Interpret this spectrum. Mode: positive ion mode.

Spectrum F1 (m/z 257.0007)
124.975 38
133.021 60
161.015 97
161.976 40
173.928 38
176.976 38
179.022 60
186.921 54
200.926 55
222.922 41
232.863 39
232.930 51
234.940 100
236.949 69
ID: Reads as inorganic or metal-containing ion. Confidence 0.65. It comes off at 2.3 min.

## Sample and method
Source: Homo sapiens
Mass spectrometer: maXis
Preparation in this study: Mucus samples analysed by UPLC-MS/MS on a maXis QTOF instrument.
Sample: material: sinus mucus
Study: CF sinusitis samples
Keywords: cystic fibrosis, sinusitis, sputum
